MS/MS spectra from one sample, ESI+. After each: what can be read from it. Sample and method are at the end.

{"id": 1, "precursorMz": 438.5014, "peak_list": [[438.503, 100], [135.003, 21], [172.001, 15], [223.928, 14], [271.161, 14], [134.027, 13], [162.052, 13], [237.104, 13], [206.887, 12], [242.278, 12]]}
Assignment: Ion formula probably C30H64N+. A better scan would help confirm this. Much of the strong signal is not assigned to this ion. Retention time: 10.8 min.

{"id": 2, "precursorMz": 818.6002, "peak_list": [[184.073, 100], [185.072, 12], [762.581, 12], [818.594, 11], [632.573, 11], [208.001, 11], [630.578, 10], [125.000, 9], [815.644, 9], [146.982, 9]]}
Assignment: Tentatively the lipid PC O-40:7 (C48H84NO7P, [M+H]+). A better scan would help confirm this. (p = 0.66). Retention time: 9.4 min.
Assigned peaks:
  762.581 C45H81NO6P+ (loss of C3H4O)
  208.001 C5H7NO6P+
  125.000 C2H6O4P+

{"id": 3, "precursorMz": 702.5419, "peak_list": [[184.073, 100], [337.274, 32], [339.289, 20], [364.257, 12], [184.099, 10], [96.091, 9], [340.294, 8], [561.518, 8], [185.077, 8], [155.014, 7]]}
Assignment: Ion formula probably C39H77NO7P+. Likely class: Glycerophospholipids. (p = 0.77). Retention time: 9.4 min.
Assigned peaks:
  339.289 C21H39O3+
  337.274 C21H37O3+

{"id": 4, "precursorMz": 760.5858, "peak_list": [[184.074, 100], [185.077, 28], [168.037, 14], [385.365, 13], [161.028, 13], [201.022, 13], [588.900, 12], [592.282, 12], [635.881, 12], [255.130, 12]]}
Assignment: Likely the lipid PC 34:1 (C42H82NO8P, [M+H]+). Retention time: 6.6 min.

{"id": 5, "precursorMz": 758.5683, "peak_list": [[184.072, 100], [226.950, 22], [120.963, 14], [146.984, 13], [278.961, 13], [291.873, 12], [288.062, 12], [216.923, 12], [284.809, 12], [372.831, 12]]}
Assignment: Likely the lipid PC 34:2 (C42H80NO8P, [M+H]+). Retention time: 11.8 min.

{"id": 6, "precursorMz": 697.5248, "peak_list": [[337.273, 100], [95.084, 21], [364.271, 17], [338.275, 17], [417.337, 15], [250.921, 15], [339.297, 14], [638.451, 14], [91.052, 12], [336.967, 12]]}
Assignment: Ion formula probably C39H74N2O6P+. A better scan would help confirm this. Retention time: 8.0 min.

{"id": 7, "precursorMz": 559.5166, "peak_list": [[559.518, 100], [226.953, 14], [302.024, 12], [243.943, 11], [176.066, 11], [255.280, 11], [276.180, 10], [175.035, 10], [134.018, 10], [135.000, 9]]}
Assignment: Ion formula probably C34H68N2NaO2+. This ion alone may not settle the call. Retention time: 11.0 min.

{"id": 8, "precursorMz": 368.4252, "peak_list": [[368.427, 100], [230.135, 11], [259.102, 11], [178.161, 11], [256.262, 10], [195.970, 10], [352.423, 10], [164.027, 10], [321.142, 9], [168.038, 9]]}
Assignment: Ion formula probably C25H54N+. Retention time: 10.5 min.

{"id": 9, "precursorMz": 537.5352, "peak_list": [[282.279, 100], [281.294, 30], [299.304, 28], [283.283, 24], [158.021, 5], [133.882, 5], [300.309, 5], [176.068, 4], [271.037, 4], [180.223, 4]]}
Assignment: Ion formula probably C34H69N2O2+. A better scan would help confirm this. (p = 0.80). Retention time: 10.6 min.
Ranked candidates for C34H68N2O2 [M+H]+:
  N-[2-(hexadecanoylamino)ethyl]hexadecanamide, CCCCCCCCCCCCCCCC(=O)NCCNC(=O)CCCCCCCCCCCCCCC 0.21
  2-hexyl-N-[2-(2-hexyldecanoylamino)ethyl]decanamide, CCCCCCCCC(CCCCCC)C(=O)NCCNC(=O)C(CCCCCC)CCCCCCCC 0.03
  something else 0.76
Assigned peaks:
  299.304 C18H39N2O+
  282.279 C18H36NO+
  281.294 C18H37N2+

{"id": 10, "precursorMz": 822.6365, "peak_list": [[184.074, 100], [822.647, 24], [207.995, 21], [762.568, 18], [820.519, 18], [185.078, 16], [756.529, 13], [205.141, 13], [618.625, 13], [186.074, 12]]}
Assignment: Tentatively the lipid PC O-40:5 (C48H88NO7P, [M+H]+). (p = 0.57). Retention time: 9.5 min.

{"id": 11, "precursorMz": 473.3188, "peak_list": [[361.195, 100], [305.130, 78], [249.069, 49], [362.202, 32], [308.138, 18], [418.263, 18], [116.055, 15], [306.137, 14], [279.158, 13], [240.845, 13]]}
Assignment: C29H46O3P+; most likely C29H45O3P as [M+H]+. No structure assigned. Likely class: Benzene and substituted derivatives. A better scan would help confirm this. (p = 0.88). Retention time: 9.7 min.
Ranked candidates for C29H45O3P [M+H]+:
  CC(C)(C)c1ccc(OP(C)(=O)Oc2ccc(C(C)(C)C)cc2C(C)(C)C)c(C(C)(C)C)c1 0.22
  bis(2,4-ditert-butylphenyl) methyl phosphite, COP(Oc1ccc(C(C)(C)C)cc1C(C)(C)C)Oc1ccc(C(C)(C)C)cc1C(C)(C)C 0.12
  Cc1cc(C(C)(C)C)c(OP(O)Oc2ccc(C(C)(C)C)cc2C(C)(C)C)c(C(C)(C)C)c1 0.10
  something else 0.56
Assigned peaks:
  418.263 C25H39O3P+•
  362.202 C21H31O3P+•
  361.195 C21H30O3P+
  306.137 C17H23O3P+•
  305.130 C17H22O3P+

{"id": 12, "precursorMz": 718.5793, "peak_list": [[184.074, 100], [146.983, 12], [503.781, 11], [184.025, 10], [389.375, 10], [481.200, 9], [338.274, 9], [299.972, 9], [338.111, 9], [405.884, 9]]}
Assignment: Tentatively the lipid PC O-32:1 (C40H80NO7P, [M+H]+). A better scan would help confirm this. (p = 0.59). Retention time: 7.8 min.
Assigned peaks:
  389.375 C27H49O+
  146.983 C4H4O4P+

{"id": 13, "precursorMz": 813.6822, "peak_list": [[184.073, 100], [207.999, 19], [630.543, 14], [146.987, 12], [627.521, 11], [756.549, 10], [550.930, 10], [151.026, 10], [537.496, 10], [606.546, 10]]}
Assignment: C47H94N2O6P+; most likely C47H93N2O6P as [M+H]+. No structure assigned. (p = 0.74). Retention time: 7.8 min.
Assigned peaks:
  627.521 C36H72N2O4P+
  537.496 C33H65N2O3+
  151.026 C3H8N2O3P+

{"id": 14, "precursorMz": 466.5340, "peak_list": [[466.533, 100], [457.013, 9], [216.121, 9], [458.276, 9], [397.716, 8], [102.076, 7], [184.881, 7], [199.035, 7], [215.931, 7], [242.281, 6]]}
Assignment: Ion formula probably C32H68N+. A better scan would help confirm this. Retention time: 9.0 min.

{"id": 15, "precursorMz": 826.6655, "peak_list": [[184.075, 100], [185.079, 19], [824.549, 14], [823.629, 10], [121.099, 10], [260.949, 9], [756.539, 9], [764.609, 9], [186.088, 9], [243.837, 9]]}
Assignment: Ion formula probably C48H93NO7P+. A better scan would help confirm this. (p = 0.70). Retention time: 9.4 min.
Assigned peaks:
  186.088 C5H17NO4P+

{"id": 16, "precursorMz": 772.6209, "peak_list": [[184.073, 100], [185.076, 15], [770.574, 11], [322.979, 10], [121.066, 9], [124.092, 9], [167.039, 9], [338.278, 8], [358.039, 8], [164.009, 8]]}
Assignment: C44H87NO7P+; most likely C44H86NO7P as [M+H]+. No structure assigned. Likely class: Glycerophospholipids. (p = 0.78). Retention time: 7.4 min.
Assigned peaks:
  121.066 C8H9O+

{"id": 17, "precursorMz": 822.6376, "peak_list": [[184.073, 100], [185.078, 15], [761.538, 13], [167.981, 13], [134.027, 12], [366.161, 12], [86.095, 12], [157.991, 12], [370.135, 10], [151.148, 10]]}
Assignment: Likely the lipid PC O-40:5 (C48H88NO7P, [M+H]+). (p = 0.85). Retention time: 9.4 min.
Assigned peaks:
  151.148 C11H19+
  86.095 C5H12N+

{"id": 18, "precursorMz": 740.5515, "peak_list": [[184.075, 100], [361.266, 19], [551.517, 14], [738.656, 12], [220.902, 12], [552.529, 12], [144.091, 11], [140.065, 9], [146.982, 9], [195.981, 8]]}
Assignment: Ion formula probably C40H80NNaO7P+. This ion alone may not settle the call. (p = 0.67). Retention time: 8.6 min.
Assigned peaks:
  146.982 C2H5NaO4P+

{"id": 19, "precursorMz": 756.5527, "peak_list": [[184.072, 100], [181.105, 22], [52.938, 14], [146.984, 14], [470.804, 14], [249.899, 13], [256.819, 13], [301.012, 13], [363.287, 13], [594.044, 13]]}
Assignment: Likely the lipid PC 34:3 (C42H78NO8P, [M+H]+). Retention time: 7.2 min.

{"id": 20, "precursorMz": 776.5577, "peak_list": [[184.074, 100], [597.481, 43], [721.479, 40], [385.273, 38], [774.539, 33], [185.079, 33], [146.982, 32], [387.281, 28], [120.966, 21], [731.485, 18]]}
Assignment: Ion formula probably C45H79NO7P+. Retention time: 10.0 min.

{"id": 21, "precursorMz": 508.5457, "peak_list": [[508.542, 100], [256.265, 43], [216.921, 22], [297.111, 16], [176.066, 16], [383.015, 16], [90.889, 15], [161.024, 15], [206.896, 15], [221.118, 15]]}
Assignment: Ion formula probably C34H70NO+. A better scan would help confirm this. Much of the strong signal is not assigned to this ion. Retention time: 11.9 min.

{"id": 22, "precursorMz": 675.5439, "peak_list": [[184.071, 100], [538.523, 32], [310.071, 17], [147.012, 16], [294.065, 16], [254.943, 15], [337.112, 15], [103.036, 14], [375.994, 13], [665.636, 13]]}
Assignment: Ion formula probably C37H76N2O6P+. Retention time: 7.8 min.

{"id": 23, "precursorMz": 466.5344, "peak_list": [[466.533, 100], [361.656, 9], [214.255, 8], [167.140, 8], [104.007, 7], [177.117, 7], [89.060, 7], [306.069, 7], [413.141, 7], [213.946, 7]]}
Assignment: Ion formula probably C32H68N+. A better scan would help confirm this. Retention time: 8.5 min.

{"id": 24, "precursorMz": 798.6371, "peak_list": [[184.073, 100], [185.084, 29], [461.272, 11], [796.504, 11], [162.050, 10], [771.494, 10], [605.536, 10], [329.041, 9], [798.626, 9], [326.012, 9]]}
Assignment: Tentatively the lipid PC O-38:3 (C46H88NO7P, [M+H]+). (p = 0.57). Retention time: 8.0 min.
Assigned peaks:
  185.084 C12H11NO+•

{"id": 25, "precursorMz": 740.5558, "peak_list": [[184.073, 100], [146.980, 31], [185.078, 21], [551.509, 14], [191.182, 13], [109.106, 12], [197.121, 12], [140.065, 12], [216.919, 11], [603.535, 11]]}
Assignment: Likely the lipid PC O-34:4 (C42H78NO7P, [M+H]+). (p = 0.74). Retention time: 8.7 min.
Assigned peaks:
  603.535 C39H71O4+
  551.509 C38H65NO+•
  197.121 C14H15N+•

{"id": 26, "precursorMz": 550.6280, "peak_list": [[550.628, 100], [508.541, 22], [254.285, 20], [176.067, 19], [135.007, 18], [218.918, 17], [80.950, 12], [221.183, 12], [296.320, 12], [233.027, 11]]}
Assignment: Ion formula probably C38H80N+. Much of the strong signal is not assigned to this ion. Retention time: 13.0 min.

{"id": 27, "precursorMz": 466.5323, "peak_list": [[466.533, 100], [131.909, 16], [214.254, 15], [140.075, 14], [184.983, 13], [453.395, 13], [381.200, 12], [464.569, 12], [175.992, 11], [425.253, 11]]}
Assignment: Ion formula probably C32H68N+. A better scan would help confirm this. Retention time: 8.4 min.

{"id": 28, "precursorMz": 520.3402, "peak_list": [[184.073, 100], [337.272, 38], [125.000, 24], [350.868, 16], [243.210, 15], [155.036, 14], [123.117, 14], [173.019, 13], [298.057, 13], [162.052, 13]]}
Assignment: Ion formula probably C26H51NO7P+. Likely class: Glycerophospholipids. (p = 0.81). Retention time: 6.4 min.
Assigned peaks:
  337.272 C21H37O3+
  243.210 C18H27+
  125.000 C2H6O4P+
  123.117 C9H15+

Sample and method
Organism: Homo sapiens
Acquired on: maXis
Run details: method: C18 reversed-phase, positive ESI, maXis qTOF; material: sputum
Study: Cross Sectional CF Sputum Samples
Keywords: cystic fibrosis, sputum
